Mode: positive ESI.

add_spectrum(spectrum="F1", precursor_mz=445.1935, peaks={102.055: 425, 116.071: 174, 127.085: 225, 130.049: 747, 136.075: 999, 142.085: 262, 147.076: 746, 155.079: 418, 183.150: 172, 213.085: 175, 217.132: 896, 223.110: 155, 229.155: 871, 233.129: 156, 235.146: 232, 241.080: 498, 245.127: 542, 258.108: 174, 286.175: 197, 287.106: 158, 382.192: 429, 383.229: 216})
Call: Low-mass fragments fit 136.075 C8H10NO+, 130.049 C5H8NO3+, 102.055 C4H8NO2+. Formula: undetermined. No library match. Elutes at 5.0 min.

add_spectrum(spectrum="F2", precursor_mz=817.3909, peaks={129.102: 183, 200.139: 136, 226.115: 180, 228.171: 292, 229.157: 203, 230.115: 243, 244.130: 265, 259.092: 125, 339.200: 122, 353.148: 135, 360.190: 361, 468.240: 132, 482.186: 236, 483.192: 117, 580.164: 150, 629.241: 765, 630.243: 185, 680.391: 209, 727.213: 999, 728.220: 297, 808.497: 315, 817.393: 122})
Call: Low-mass fragments fit 129.102 C6H13N2O+. Formula: undetermined. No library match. Elutes at 5.2 min.

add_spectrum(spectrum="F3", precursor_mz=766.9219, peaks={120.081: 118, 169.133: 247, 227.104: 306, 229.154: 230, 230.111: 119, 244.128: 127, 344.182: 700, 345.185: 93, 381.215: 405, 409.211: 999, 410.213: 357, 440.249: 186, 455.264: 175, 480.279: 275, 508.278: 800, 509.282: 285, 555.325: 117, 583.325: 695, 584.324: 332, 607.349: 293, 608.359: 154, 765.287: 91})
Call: Low-mass fragments fit 169.133 C9H17N2O+, 120.081 C8H10N+. Formula: undetermined. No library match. Elutes at 6.2 min.

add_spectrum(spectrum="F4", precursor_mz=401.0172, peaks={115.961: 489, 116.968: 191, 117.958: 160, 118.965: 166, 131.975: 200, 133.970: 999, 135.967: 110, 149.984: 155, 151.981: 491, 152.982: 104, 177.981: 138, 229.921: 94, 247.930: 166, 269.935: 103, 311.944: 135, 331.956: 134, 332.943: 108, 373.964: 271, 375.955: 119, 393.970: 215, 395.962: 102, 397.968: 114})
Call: Reads as inorganic or metal-containing ion. Elutes at 13.5 min.

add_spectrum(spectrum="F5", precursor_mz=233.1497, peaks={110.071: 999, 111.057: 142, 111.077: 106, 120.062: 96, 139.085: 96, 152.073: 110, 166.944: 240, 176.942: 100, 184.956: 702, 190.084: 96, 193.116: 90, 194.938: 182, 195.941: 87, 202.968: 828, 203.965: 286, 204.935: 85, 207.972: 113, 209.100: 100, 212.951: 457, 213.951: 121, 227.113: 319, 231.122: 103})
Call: Low-mass fragments fit 110.071 C5H8N3+. Formula: undetermined. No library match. Elutes at 1.6 min.

add_spectrum(spectrum="F6", precursor_mz=259.0923, peaks={96.045: (52, "C5H6NO+ loss of C5H9NO5"), 102.053: 107, 110.071: 65, 120.078: 55, 130.049: (999, "C5H8NO3+ loss of C5H7NO3"), 131.052: 147, 132.104: 108, 145.071: 49, 159.097: 52, 160.001: 70, 160.026: 81, 163.035: (49, "C4H7N2O5+ loss of C6H8O"), 170.062: 56, 180.124: 51, 190.987: 252, 196.078: 56, 197.110: 58, 210.003: 54, 211.968: 52, 212.997: 51, 229.042: 65})
Call: Ion formula probably C10H15N2O6+. Class: Carboxylic acids and derivatives. Elutes at 2.7 min.

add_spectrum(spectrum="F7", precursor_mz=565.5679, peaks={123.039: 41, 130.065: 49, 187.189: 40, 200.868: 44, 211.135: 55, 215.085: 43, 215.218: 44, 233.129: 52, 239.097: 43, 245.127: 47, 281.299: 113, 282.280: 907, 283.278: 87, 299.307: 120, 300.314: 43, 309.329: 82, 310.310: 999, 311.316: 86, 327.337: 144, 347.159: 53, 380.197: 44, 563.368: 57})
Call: Composition C36H73N2O2+; not identified further. This scan alone may not settle the call. Elutes at 8.8 min.

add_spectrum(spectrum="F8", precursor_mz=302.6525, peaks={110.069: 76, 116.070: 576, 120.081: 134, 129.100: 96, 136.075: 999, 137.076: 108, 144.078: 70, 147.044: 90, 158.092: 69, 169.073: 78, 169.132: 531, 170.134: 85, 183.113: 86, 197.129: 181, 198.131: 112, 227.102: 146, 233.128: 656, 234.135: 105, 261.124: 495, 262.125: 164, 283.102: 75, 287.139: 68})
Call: Formula: undetermined. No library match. Elutes at 4.1 min.

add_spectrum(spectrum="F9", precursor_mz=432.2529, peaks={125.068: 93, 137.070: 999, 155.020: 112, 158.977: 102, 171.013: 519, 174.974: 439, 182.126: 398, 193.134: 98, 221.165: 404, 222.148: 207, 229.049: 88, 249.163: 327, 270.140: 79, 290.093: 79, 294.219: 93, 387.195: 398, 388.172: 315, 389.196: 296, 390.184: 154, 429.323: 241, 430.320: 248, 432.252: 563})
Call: Formula: undetermined. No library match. Elutes at 9.4 min.

add_spectrum(spectrum="F10", precursor_mz=212.1022, peaks={108.070: 62, 121.078: 48, 125.070: (999, "C6H9N2O+ loss of C3H5NO2"), 126.077: 84, 130.924: 64, 137.075: 61, 138.103: 108, 139.107: 90, 146.965: 58, 153.068: 123, 154.073: 64, 155.013: 47, 166.097: (350, "C8H12N3O+ loss of CH2O2"), 166.946: 108, 168.977: 46, 183.910: 58, 184.956: 105, 195.075: (359, "C9H11N2O3+ loss of NH3"), 196.081: 75, 202.964: 89, 204.944: 99, 212.101: (70, "C9H14N3O3+ (precursor)")})
Call: Ion C9H14N3O3+, likely [M+H]+ of C9H13N3O3; structure open. Class: Carboxylic acids and derivatives. Elutes at 1.9 min.

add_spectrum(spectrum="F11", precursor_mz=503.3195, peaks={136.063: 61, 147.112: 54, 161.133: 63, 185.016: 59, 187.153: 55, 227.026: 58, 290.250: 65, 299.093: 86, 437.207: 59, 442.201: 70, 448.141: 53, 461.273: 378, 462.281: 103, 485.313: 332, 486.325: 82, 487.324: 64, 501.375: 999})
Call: Mass differences fit C3H6 to 461.273. Low-mass fragments fit 147.112 C6H15N2O2+. Formula: undetermined. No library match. Elutes at 10.1 min.

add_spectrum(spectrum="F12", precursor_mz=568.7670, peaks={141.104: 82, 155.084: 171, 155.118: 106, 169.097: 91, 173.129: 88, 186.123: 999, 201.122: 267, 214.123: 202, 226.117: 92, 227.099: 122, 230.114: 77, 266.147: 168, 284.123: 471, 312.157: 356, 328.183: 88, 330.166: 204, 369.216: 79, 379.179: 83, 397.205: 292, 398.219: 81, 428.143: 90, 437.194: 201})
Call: Low-mass fragments fit 155.118 C8H15N2O+. Formula: undetermined. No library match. Elutes at 7.6 min.

add_spectrum(spectrum="F13", precursor_mz=318.2029, peaks={106.050: (78, "C3H8NO3+"), 110.073: 69, 113.071: (57, "C5H9N2O+"), 114.056: 56, 116.073: 91, 128.106: (101, "C7H14NO+ loss of C7H14N2O4"), 129.100: 96, 153.102: (60, "C8H13N2O+ loss of C6H15NO4"), 173.128: (999, "C8H17N2O2+ loss of C6H11NO3"), 176.115: 64, 185.165: (563, "C10H21N2O+ loss of C4H7NO4"), 186.166: 71, 187.070: (60, "C7H11N2O4+ loss of C7H17NO"), 201.121: 70, 202.123: 90, 203.101: (86, "C8H15N2O4+ loss of C6H13NO"), 209.095: 82, 215.143: 101, 219.132: (230, "C9H19N2O4+ loss of C5H9NO"), 226.152: 63, 250.001: 62, 302.166: 82})
Call: Ion C14H28N3O5+, likely [M+H]+ of C14H27N3O5; structure open. This scan alone may not settle the call. Elutes at 2.2 min.
Structure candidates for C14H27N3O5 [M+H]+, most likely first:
Ser-Leu-Val, CC(C)CC(NC(=O)C(N)CO)C(=O)NC(C(=O)O)C(C)C (0.27)
Val-Leu-Ser, CC(C)CC(NC(=O)C(N)C(C)C)C(=O)NC(CO)C(=O)O (0.07)
Ser-Ile-Val, CCC(C)C(NC(=O)C(N)CO)C(=O)NC(C(=O)O)C(C)C (0.03)
something else (0.63)

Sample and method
Organism: Cutibacterium acnes
Instrument: maXis
Sample: extract: methanol-water (4:1); time: day 7; strain: KPA171202; material: culture supernatant; medium: BHI broth, anaerobic; treatment: monoculture
Project: C.acnes and S.aureus BHI coculture
